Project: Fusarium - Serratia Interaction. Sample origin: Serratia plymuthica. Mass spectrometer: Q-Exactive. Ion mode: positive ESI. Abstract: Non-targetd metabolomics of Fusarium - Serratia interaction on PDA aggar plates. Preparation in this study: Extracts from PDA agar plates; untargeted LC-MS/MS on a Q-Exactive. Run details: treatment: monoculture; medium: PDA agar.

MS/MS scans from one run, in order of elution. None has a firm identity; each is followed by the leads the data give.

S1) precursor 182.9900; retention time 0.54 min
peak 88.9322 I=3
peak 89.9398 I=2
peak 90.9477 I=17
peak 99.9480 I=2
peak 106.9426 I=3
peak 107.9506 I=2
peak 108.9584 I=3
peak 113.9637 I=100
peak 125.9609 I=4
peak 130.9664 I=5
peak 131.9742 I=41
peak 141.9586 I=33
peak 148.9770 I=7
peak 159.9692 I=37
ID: Likely inorganic or metal-containing ion. Confidence 0.80.

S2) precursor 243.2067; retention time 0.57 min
peak 84.0809 I=6 C5H10N+
peak 112.1121 I=4 C7H14N+
peak 113.0574 I=4
peak 115.0867 I=4 C5H11N2O+
peak 153.1026 I=6
peak 154.1227 I=5 C9H16NO+ (loss of C4H11NO)
peak 156.1384 I=100 C9H18NO+ (loss of C4H9NO)
peak 196.9738 I=2
peak 225.1226 I=8
peak 243.2068 I=23 precursor
ID: Ion C13H27N2O2+, likely [M+H]+ of C13H26N2O2; structure open. Confidence 0.81.

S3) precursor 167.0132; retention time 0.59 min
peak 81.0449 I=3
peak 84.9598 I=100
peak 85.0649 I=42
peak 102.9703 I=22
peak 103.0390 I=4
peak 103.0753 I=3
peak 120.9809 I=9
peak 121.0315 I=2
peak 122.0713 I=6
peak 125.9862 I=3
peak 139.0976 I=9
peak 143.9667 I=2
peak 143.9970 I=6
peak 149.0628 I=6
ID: Likely inorganic or metal-containing ion. This scan alone may not settle the call. Confidence 0.78.

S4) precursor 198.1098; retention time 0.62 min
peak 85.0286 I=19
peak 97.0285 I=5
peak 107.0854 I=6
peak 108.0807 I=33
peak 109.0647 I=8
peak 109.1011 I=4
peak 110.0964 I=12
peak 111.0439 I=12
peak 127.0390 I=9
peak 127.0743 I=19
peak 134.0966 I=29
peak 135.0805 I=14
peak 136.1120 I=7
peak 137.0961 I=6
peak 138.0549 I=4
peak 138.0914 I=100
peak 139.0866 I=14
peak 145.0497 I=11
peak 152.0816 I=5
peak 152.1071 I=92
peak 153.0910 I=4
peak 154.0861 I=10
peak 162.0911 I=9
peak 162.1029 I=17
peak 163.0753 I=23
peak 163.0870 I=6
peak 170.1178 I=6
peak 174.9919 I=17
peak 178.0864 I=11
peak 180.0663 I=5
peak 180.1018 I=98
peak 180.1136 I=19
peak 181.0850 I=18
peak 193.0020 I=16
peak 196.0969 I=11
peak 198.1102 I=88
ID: No confident formula. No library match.

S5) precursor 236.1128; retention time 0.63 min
peak 88.0762 I=4
peak 99.0440 I=4 C5H7O2+
peak 110.0717 I=4
peak 111.0752 I=3
peak 117.0549 I=4
peak 159.0654 I=100 C7H11O4+ (loss of C2H7NO2)
peak 186.1132 I=3
peak 218.1402 I=4
ID: [M+NH4]+ of C9H14O6; probably triacetin, CC(=O)OCC(COC(C)=O)OC(C)=O or a near isomer. Confidence 0.73.
Possible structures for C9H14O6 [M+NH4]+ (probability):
- triacetin, CC(=O)OCC(COC(C)=O)OC(C)=O (0.39)
- 1,1-diacetyloxypropan-2-yl acetate, CC(=O)OC(C)C(OC(C)=O)OC(C)=O (0.04)
- other (0.57)

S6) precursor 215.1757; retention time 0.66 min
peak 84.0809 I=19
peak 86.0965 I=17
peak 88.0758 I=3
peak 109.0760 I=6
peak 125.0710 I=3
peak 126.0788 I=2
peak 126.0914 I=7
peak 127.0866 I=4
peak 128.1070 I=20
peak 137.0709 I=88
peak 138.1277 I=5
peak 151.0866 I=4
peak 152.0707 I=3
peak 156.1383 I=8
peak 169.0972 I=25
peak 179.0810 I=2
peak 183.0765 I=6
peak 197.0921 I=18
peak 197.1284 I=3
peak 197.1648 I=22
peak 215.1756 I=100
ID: Ion C11H23N2O2+, likely [M+H]+ of C11H22N2O2; structure open.

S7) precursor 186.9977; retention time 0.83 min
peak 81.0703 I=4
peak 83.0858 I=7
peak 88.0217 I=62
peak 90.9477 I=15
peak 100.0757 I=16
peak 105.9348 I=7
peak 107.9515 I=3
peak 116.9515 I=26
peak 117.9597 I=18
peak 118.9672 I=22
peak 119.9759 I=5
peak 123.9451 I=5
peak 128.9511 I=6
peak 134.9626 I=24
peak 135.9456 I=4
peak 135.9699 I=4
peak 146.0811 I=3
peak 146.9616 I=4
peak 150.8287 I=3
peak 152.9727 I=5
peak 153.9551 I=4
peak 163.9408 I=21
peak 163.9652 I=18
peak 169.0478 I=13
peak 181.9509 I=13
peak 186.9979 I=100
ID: Likely inorganic or metal-containing ion. Confidence 0.80.

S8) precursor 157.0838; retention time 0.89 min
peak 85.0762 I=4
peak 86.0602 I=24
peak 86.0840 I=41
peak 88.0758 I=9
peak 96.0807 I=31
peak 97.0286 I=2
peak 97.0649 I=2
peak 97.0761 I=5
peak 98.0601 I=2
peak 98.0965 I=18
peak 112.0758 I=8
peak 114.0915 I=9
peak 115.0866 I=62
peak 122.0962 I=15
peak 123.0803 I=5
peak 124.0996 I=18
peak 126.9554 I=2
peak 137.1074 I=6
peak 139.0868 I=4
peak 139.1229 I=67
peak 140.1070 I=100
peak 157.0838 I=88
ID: By mass alone: 115.0866 C5H11N2O+, 112.0758 C6H10NO+, 88.0758 C4H10NO+, 86.0602 C4H8NO+. No confident formula. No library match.

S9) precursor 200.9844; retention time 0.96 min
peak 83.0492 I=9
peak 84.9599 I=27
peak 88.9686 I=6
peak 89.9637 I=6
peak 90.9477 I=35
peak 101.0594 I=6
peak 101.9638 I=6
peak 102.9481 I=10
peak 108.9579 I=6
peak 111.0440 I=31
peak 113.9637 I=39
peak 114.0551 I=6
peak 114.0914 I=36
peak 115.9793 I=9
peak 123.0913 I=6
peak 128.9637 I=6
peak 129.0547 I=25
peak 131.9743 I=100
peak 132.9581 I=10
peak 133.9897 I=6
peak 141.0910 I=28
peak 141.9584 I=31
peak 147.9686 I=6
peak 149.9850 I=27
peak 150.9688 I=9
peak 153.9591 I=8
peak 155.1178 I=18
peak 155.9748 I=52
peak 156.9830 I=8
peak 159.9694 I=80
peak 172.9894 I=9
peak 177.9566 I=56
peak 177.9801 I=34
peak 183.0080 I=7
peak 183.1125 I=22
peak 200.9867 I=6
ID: Likely inorganic or metal-containing ion. Confidence 0.80.

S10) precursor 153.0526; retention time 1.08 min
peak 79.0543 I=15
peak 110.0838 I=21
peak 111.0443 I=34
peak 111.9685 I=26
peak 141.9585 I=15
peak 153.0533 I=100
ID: Ion formula C6H10NaO3+; adduct and structure open. This ion alone may not settle the call.

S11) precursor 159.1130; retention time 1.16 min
peak 99.0917 I=16 C5H11N2+ (loss of C2H4O2)
peak 100.0757 I=100 C5H10NO+ from *CCCNC(C)=O
peak 117.1023 I=15 C5H13N2O+ (loss of C2H2O)
peak 128.9508 I=6
peak 135.9454 I=3
peak 146.9614 I=4
peak 153.9558 I=2
peak 159.1129 I=6 precursor
ID: [M+H]+ of C7H14N2O2, probably N-(3-acetamidopropyl)acetamide, CC(=O)NCCCNC(C)=O. Confidence 0.72.
Possible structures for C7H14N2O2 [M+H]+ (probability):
- N-(3-acetamidopropyl)acetamide, CC(=O)NCCCNC(C)=O (0.72)
- other (0.28)

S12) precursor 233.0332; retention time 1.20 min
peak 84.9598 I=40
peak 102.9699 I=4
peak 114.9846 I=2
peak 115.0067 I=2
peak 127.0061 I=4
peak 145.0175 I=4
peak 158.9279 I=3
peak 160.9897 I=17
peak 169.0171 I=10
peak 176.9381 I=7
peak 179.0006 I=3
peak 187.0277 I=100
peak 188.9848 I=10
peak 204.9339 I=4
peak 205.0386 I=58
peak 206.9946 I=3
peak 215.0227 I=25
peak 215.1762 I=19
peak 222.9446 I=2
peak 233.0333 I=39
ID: Reads as calcium adduct ion (CaC8H12NO3Na+). Confidence 0.66.

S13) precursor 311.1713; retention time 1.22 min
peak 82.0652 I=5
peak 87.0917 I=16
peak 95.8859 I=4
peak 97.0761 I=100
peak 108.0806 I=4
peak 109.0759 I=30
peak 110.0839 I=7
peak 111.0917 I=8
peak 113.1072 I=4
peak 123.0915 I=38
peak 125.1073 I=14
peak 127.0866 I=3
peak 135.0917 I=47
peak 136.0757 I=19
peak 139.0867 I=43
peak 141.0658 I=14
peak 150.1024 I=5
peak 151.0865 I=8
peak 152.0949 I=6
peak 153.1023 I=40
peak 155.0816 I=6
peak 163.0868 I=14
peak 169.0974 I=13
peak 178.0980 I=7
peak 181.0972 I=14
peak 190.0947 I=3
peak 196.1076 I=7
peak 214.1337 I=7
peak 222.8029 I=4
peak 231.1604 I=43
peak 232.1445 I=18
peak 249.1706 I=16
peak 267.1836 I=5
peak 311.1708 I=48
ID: Ranked ion formulas (unconfirmed): C14H23N4O4+ 0.51. Top candidate: [M+H]+ of C14H22N4O4. Under C14H23N4O4+: assigned ions: 249.1706 C13H21N4O+, 232.1445 C13H18N3O+, 214.1337 C13H16N3+, 196.1076 C9H14N3O2+, 181.0972 C9H13N2O2+, 178.0980 C9H12N3O+, 169.0974 C8H13N2O2+, 163.0868 C9H11N2O+, 155.0816 C7H11N2O2+, 153.1023 C8H13N2O+, 151.0865 C8H11N2O+, 150.1024 C8H12N3+, 141.0658 C6H9N2O2+, 139.0867 C7H11N2O+, 136.0757 C8H10NO+, 135.0917 C8H11N2+, 125.1073 C7H13N2+, 123.0915 C7H11N2+, 113.1072 C6H13N2+, 111.0917 C6H11N2+, 109.0759 C6H9N2+, 108.0806 C7H10N+, 97.0761 C5H9N2+, 87.0917 C4H11N2+, 82.0652 C5H8N+. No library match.

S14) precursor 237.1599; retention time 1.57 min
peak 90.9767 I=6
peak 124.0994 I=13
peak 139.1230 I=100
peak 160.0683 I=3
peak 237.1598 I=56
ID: By mass alone: 139.1230 C8H15N2+. Ranked ion formulas (unconfirmed): C13H21N2O2+ 0.66. Top candidate: [M+H]+ of C13H20N2O2. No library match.

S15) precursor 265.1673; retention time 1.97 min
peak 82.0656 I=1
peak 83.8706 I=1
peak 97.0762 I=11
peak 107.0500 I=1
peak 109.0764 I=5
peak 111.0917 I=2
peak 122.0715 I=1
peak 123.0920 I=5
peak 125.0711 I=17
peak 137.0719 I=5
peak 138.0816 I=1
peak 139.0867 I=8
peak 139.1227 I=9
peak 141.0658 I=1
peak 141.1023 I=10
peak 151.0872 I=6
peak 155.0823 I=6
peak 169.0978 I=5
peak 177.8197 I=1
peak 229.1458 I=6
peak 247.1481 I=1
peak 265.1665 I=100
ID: Losses from the precursor: 2 H2O to 229.1458. By mass alone: 151.0872 C8H11N2O+, 141.0658 C6H9N2O2+, 139.1227 C8H15N2+, 139.0867 C7H11N2O+, 125.0711 C6H9N2O+, 123.0920 C7H11N2+, 122.0715 C6H8N3+, 111.0917 C6H11N2+, 109.0764 C6H9N2+, 97.0762 C5H9N2+, 82.0656 C5H8N+. No confident formula. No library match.
